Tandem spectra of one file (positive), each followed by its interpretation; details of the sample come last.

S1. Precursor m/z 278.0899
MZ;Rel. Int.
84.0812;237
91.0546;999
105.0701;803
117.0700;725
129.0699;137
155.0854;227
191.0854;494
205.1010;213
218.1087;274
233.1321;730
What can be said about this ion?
Small ions: 155.0854 C12H11+, 129.0699 C10H9+, 117.0700 C9H9+, 105.0701 C8H9+, 91.0546 C7H7+, 84.0812 C5H10N+. Commonly read as 91.0546 (benzyl or tropylium), 84.0812 (lysine or pipecolate immonium), though other structures fit. tR 4.5 min.

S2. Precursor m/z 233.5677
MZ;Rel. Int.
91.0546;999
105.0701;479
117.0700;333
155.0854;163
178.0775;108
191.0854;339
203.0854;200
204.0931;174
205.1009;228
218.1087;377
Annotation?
Unknown. tR 4.6 min.

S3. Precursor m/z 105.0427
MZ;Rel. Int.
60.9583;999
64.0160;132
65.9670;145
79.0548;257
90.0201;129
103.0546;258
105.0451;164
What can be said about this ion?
Unknown. tR 4.7 min.

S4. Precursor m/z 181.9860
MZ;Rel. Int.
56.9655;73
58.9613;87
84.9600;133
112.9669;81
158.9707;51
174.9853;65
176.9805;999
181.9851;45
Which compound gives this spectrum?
Reads as inorganic or metal-containing ion. Estimated probability 0.80. tR 5.2 min.

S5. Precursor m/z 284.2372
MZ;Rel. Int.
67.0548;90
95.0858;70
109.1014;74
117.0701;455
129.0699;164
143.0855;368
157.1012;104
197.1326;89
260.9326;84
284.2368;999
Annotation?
Ion C20H30N+, likely [M+H]+ of C20H29N; structure open. Estimated probability 0.89. tR 5.2 min.
Possible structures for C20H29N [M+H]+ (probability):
- CN(C)CCC=C1c2ccccc2CCC2CCCCC12, p=0.28
- something else, p=0.72
Peak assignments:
- 284.2368 C20H30N+ precursor
- 197.1326 C15H17+ (C5H13N lost)
- 157.1012 C12H13+
- 143.0855 C11H11+
- 129.0699 C10H9+
- 117.0701 C9H9+
- 109.1014 C8H13+
- 95.0858 C7H11+
- 67.0548 C5H7+

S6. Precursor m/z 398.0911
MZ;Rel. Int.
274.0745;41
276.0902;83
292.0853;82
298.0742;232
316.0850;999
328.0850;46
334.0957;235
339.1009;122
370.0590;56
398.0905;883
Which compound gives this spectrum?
Candidate ion formulas, none certain: C17H20NO8S+, score 0.14. tR 5.5 min.

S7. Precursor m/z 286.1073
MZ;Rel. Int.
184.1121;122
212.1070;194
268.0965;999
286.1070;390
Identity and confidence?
Likely Coumarin 343, O=C(O)c1cc2cc3c4c(c2oc1=O)CCCN4CCC3 (C16H15NO4, [M+H]+). Likely class: Coumarins and derivatives. Estimated probability 0.81. tR 5.5 min.
Possible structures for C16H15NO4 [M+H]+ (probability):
- Coumarin 343, O=C(O)c1cc2cc3c4c(c2oc1=O)CCCN4CCC3, p=0.81
- something else, p=0.19
Peak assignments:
- 286.1070 C16H16NO4+ precursor
- 268.0965 C16H14NO3+ (H2O lost)
- 212.1070 C14H14NO+ (C2H2O3 lost)
- 184.1121 C13H14N+

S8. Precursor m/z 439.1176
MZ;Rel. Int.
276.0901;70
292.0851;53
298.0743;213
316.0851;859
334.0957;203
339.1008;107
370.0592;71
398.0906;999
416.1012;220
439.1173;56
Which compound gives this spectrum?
Candidate ion formulas, none certain: C19H23N2O8S+, score 0.22. tR 5.5 min.

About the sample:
MS platform: Q Exactive Plus
Run type: standard
Extract: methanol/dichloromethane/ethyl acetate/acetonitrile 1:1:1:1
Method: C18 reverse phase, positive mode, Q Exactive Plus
Study: Universtiy of Oklahoma USA soils 2019
Keywords: soil, citizen science
